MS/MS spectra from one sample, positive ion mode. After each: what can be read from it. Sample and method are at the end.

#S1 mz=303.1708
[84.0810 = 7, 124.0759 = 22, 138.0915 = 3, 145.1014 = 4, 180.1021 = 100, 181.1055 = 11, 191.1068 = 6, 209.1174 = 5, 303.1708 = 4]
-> Ion formula probably C17H23N2O3+. Eluted at 2.8 min.

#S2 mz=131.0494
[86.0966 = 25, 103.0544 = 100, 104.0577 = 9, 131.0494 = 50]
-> Mass differences fit CO to 103.0544. Fragments with one fitting formula: 103.0544 C8H7+. Eluted at 2.8 min.

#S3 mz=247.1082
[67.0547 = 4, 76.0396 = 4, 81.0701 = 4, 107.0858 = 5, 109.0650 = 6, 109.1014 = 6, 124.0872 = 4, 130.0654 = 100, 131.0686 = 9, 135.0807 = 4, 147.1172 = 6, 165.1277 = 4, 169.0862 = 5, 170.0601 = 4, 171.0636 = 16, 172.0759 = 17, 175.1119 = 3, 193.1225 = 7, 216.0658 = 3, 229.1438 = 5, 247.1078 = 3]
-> Ion formula probably C13H15N2O3+. Eluted at 2.8 min.

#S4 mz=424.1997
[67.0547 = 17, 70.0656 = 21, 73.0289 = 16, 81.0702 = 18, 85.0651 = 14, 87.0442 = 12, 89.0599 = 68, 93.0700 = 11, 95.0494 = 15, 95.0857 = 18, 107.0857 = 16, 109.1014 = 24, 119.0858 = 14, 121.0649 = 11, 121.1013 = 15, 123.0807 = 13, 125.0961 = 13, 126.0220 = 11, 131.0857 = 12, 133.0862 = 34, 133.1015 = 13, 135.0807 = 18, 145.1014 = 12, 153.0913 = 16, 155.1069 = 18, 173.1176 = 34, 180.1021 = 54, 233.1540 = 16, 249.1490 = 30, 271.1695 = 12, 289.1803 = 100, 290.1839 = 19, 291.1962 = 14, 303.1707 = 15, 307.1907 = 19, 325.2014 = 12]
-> Ranked ion formulas (unconfirmed): C20H31N3O5P+ 0.15. Fragments with one fitting formula: 173.1176 C9H17O3+, 155.1069 C9H15O2+, 109.1014 C8H13+, 89.0599 C4H9O2+, 70.0656 C4H8N+. Often a marker: 89.0599 (polyethylene glycol unit), 70.0656 (proline immonium); isomers are possible. Eluted at 2.8 min.

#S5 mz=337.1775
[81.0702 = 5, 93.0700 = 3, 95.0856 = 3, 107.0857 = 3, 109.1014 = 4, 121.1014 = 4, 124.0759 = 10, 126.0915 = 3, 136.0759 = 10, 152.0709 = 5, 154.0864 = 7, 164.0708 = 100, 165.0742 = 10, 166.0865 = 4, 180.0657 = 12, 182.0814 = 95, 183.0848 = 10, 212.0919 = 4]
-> Ion formula probably C17H25N2O5+. A better scan would help confirm this. Eluted at 2.8 min.

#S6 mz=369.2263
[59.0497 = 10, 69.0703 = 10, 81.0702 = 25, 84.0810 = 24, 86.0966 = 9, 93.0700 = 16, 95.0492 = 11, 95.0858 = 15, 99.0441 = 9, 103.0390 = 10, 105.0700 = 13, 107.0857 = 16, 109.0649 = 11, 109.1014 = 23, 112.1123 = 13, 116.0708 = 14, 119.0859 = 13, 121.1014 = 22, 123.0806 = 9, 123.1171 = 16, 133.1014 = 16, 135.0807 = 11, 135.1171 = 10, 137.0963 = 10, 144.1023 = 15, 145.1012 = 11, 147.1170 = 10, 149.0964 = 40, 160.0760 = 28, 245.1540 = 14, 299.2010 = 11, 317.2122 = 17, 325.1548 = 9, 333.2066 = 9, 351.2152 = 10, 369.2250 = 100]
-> Ranked ion formulas (unconfirmed): C19H30N4NaO2+ 0.08. Mass differences fit H2O to 351.2152. Fragments with one fitting formula: 149.0964 C10H13O+, 109.1014 C8H13+, 107.0857 C8H11+, 84.0810 C5H10N+, 81.0702 C6H9+. Often a marker: 84.0810 (lysine or pipecolate immonium); isomers are possible. Eluted at 2.9 min.

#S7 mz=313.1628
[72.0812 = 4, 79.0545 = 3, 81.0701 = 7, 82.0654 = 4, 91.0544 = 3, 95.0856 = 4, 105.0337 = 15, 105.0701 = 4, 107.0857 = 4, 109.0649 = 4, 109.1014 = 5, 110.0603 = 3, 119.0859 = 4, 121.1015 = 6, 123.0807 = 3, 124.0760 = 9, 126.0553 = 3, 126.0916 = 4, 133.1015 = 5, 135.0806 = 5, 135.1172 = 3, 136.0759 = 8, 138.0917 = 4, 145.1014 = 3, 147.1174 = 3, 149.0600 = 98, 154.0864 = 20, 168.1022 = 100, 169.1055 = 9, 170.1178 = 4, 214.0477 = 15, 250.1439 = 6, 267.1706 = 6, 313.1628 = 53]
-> Ion formula probably C14H26NaO6+. Another ion of the same compound would help confirm this. Eluted at 2.9 min.

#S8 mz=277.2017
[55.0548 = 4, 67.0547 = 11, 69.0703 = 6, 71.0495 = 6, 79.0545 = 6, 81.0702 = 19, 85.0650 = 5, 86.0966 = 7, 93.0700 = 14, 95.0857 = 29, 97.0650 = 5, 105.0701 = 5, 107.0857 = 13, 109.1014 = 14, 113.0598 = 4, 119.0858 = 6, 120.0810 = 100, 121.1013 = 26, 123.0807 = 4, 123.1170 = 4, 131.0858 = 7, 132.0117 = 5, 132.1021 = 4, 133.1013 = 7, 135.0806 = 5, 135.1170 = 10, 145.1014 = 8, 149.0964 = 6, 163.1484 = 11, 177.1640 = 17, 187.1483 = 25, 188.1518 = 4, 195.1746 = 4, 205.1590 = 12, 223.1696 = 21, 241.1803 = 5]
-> Mass differences fit 3 H2O to 223.1696. Fragments with one fitting formula: 120.0810 C8H10N+, 86.0966 C5H12N+, 71.0495 C4H7O+, 69.0703 C5H9+, 67.0547 C5H7+. Often a marker: 120.0810 (phenylalanine immonium); isomers are possible. Eluted at 2.9 min.

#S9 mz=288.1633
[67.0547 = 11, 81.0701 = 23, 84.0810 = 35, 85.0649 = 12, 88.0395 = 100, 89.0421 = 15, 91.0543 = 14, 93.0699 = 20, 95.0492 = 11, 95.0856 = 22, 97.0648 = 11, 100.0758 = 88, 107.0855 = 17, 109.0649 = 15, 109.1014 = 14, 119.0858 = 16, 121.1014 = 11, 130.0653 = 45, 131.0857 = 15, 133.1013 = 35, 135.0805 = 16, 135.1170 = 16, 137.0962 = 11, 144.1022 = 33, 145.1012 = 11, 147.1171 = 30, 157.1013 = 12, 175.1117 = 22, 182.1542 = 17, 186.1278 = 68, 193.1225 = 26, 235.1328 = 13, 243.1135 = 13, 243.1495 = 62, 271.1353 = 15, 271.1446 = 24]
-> Ranked ion formulas (unconfirmed): C14H26NO3S+ 0.88. Top candidate: [M+H]+ of C14H25NO3S. Fragments with one fitting formula: 144.1022 C7H14NO2+, 100.0758 C5H10NO+, 88.0395 C3H6NO2+, 84.0810 C5H10N+, 81.0701 C6H9+. Often a marker: 84.0810 (lysine or pipecolate immonium); isomers are possible. Eluted at 2.8 min.

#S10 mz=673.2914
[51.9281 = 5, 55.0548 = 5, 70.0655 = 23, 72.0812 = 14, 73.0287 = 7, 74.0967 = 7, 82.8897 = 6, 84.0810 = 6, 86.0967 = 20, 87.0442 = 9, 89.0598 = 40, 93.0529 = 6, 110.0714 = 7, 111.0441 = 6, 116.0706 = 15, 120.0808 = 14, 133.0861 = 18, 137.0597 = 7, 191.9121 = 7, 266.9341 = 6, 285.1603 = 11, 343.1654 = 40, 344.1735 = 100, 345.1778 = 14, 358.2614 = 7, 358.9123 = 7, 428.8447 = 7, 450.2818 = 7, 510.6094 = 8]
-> Fragments with one fitting formula: 116.0706 C5H10NO2+, 89.0598 C4H9O2+, 86.0967 C5H12N+, 72.0812 C4H10N+, 70.0655 C4H8N+. Often a marker: 89.0598 (polyethylene glycol unit), 86.0967 (leucine or isoleucine immonium), 70.0655 (proline immonium); isomers are possible. Eluted at 2.9 min.

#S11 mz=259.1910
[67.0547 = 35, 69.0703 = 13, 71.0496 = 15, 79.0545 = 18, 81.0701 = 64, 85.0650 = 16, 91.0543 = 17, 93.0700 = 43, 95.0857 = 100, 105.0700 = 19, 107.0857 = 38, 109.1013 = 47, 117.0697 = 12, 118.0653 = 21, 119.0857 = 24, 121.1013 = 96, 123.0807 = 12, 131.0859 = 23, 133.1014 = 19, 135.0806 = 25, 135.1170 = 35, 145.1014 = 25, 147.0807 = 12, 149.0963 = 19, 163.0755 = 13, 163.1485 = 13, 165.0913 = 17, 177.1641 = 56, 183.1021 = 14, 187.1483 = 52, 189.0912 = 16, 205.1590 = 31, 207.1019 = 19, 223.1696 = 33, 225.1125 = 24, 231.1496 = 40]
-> Mass differences fit 2 H2O to 223.1696, 3 H2O to 205.1590. Fragments with one fitting formula: 118.0653 C8H8N+, 109.1013 C8H13+, 95.0857 C7H11+, 81.0701 C6H9+, 67.0547 C5H7+. Eluted at 2.9 min.

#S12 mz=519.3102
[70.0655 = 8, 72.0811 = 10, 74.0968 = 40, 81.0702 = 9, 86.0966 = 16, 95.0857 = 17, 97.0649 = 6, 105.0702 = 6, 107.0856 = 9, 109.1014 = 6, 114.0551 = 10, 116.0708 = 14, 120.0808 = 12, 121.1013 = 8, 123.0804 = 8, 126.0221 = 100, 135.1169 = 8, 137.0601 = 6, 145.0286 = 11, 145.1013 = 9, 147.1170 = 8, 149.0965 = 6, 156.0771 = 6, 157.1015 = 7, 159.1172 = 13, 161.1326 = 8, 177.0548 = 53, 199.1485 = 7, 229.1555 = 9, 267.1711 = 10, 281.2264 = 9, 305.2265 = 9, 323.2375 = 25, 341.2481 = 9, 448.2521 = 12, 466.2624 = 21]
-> Likely formula C25H43NO7S ([M+NH4]+, ion C25H47N2O7S+). Eluted at 2.9 min.
Ranked candidates for C25H43NO7S [M+NH4]+: CC(CC(=O)NCCS(=O)(=O)O)C1CCC2C3C(O)C(O)C4CC(O)CCC4(C)C3CCC12C (in silico) (12%); CC(CC(=O)NCCS(=O)(=O)O)C1CCC2C3C(O)CC4CC(O)CCC4(C)C3CC(O)C12C (5%); something else (83%)

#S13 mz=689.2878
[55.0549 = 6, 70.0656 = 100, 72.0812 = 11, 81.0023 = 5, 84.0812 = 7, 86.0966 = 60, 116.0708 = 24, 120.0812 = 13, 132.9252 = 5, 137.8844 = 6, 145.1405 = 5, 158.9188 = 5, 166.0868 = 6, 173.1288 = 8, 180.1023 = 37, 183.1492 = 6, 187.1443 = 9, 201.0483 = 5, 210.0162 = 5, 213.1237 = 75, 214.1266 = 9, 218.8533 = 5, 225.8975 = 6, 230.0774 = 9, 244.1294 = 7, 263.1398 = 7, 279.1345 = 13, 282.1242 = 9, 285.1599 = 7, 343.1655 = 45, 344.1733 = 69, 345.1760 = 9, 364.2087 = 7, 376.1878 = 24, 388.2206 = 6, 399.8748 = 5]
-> Fragments with one fitting formula: 120.0812 C8H10N+, 116.0708 C5H10NO2+, 86.0966 C5H12N+, 72.0812 C4H10N+, 70.0656 C4H8N+. Often a marker: 86.0966 (leucine or isoleucine immonium), 70.0656 (proline immonium); isomers are possible. Eluted at 2.9 min.

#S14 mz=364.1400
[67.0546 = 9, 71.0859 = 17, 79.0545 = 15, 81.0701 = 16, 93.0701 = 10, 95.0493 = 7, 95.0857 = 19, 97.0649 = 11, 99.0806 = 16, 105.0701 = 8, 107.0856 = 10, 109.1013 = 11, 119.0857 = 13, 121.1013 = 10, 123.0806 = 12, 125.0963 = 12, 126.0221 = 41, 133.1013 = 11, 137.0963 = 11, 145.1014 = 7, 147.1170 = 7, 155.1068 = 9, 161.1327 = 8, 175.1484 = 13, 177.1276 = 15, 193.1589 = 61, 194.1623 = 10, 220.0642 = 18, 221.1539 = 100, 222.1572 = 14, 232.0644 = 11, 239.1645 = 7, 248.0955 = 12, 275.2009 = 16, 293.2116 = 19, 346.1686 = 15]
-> Ion formula probably C18H22NO7+. A better scan would help confirm this. Eluted at 2.8 min.

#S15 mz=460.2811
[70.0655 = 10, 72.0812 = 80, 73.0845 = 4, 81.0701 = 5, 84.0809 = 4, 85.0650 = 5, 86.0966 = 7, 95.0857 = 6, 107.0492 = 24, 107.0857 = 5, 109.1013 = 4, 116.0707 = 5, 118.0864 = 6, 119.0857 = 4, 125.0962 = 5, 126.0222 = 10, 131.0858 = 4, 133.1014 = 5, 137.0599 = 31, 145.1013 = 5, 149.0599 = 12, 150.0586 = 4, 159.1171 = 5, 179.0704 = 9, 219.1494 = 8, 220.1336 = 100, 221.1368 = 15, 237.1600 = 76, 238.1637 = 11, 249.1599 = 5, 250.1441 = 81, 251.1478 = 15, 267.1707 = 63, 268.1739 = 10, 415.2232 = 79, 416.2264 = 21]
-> Ion formula probably C25H38N3O5+. Another ion of the same compound would help confirm this. Eluted at 2.9 min.

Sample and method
Organism: Mus musculus
MS platform: Q Exactive
Preparation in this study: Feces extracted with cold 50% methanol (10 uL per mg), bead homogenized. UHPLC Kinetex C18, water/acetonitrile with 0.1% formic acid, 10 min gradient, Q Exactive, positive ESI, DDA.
Method: C18 positive mode DDA Q Exactive
Material: feces
Study: Maternal Infant Mouse Antibiotics
